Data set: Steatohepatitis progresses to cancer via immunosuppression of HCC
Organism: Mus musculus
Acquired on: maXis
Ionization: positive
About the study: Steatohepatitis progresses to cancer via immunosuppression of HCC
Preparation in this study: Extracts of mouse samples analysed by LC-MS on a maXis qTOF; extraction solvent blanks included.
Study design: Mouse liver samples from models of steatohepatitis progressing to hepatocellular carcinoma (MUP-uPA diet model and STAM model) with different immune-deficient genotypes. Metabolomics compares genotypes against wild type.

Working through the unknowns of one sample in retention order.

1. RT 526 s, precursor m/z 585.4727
strong (>30%): 279.2330 [C18H31O2+] 297.2430 [C18H33O3+] 315.2533 [C18H35O4+] 559.3295 567.4609 [C34H63O6+ loss of H2O]
medium (5-30%): 253.2153 [C16H29O2+] 261.2208 [C18H29O+] 271.2242 280.2371 298.2476 560.3266 568.4644 577.3481 585.4684 [C34H65O7+ precursor]
-> Ion formula probably C34H65O7+.

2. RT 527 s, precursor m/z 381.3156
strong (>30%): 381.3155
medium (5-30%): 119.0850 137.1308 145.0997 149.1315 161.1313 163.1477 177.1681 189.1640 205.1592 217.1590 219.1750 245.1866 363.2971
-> Ion formula probably C27H41O+.

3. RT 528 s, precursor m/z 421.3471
strong (>30%): 421.3471 [C30H45O+ precursor]
medium (5-30%): 95.0829 119.0856 [C9H11+] 145.1028 147.1156 149.1319 [C11H17+] 159.1167 [C12H15+] 161.1349 163.1485 [C12H19+] 187.1497 [C14H19+] 189.1632 [C14H21+] 215.1786 [C16H23+] 219.1721 403.3352 [C30H43+ loss of H2O]
-> Ion formula C30H45O+; adduct and structure open. A better scan would help confirm this.
